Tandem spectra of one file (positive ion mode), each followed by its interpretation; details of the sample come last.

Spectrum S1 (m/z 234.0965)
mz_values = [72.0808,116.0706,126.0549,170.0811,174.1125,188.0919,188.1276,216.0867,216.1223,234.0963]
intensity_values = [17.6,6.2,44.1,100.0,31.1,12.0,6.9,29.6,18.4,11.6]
ann = ["C4H10N+ loss of C5H6O6","C5H10NO2+ loss of C4H6O4","C6H8NO2+ loss of C3H8O4","C8H12NO3+ loss of CH2O2 + H2O","","C8H14NO4+ loss of CH2O2","","C9H14NO5+ loss of H2O","","C9H16NO6+ (precursor)"]
Assignment: [M+H]+ of C9H15NO6; best candidate, uncertain: 2-[[(1S)-1-carboxyethyl]amino]hexanedioic acid, CC(NC(CCCC(=O)O)C(=O)O)C(=O)O. (p = 0.55). Elutes at 0.7 min.
Ranked candidates for C9H15NO6 [M+H]+: 2-[[(1S)-1-carboxyethyl]amino]hexanedioic acid, CC(NC(CCCC(=O)O)C(=O)O)C(=O)O: 55%; 2-[(1-carboxy-2-methylpropyl)amino]butanedioic acid, CC(C)C(NC(CC(=O)O)C(=O)O)C(=O)O: 8%; none of these: 37%

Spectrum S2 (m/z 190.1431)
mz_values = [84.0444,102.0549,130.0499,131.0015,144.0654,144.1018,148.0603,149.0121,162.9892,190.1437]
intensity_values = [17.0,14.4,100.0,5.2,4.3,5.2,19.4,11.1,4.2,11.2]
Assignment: Best ion formula, uncertain: C9H20NO3+. The call may need more than this one scan. Some main peaks are unassigned, so the spectrum may be mixed. Elutes at 1.0 min.

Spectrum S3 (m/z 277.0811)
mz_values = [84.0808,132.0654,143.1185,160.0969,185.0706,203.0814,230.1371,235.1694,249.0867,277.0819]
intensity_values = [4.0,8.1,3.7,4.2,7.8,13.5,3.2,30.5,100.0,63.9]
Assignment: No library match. No formula scored well. Precursor loses CO to 249.0867, C2H2O3 to 203.0814. Low-mass fragments fit 132.0654 C5H10NO3+. Elutes at 2.1 min.

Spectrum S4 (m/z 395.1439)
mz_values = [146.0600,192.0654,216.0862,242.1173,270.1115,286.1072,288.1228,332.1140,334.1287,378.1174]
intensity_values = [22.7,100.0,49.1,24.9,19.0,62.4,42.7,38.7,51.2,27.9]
ann = ["C9H8NO+","C10H10NO3+","C9H14NO5+ loss of C9H9NO3","C15H16NO2+ loss of C3H7NO6","C16H16NO3+ loss of C2H7NO5","C16H16NO4+ loss of C2H7NO4","C16H18NO4+ loss of C2H5NO4","","C17H20NO6+ loss of CH3NO2","C18H20NO8+ loss of NH3"]
Assignment: Best ion formula, uncertain: C18H23N2O8+. (p = 0.60). Elutes at 2.2 min.

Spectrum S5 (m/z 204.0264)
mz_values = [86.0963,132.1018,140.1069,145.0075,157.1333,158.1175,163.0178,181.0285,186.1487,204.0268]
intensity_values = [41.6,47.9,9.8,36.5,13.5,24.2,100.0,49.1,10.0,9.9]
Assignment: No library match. No formula scored well. Elutes at 2.3 min.

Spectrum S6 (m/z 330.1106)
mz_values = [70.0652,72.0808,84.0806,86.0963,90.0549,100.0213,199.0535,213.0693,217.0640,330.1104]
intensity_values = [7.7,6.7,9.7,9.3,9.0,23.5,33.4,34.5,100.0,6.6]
ann = ["C4H8N+","C4H10N+","C5H10N+","C5H12N+","C3H8NO2+","C4H6NS+","C8H11N2O2S+ loss of C5H9NO3","C9H13N2O2S+ loss of C4H7NO3","C8H13N2O3S+ loss of C5H7NO2","C13H20N3O5S+ (precursor)"]
Assignment: C13H20N3O5S+; most likely C13H19N3O5S as [M+H]+. No structure assigned. (p = 0.74). Elutes at 2.4 min.

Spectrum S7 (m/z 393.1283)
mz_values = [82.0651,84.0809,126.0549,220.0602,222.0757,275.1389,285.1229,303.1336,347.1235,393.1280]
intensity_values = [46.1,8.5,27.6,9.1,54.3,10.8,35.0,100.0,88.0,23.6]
ann = ["C5H8N+","C5H10N+","C6H8NO2+","C11H10NO4+ loss of C7H11NO4","C11H12NO4+ loss of C7H9NO4","C15H19N2O3+ loss of C3H2O5","C16H17N2O3+ loss of C2H4O5","C16H19N2O4+ loss of C2H2O4","C17H19N2O6+ loss of CH2O2","C18H21N2O8+ (precursor)"]
Assignment: Best ion formula, uncertain: C18H21N2O8+. (p = 0.76). Elutes at 2.6 min.

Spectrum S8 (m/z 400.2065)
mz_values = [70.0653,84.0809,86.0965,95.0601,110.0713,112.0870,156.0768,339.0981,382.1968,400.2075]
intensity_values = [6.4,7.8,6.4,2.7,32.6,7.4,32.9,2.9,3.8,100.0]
ann = ["C4H8N+","C5H10N+","C5H12N+","C5H7N2+","C5H8N3+","C5H10N3+","C6H10N3O2+","","C18H28N3O6+ loss of H2O","C18H30N3O7+ (precursor)"]
Assignment: Best ion formula, uncertain: C18H30N3O7+. Another ion of the same compound would help confirm this. (p = 0.65). Elutes at 2.6 min.

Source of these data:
Source: Gorilla gorilla
MS platform: Q Exactive
This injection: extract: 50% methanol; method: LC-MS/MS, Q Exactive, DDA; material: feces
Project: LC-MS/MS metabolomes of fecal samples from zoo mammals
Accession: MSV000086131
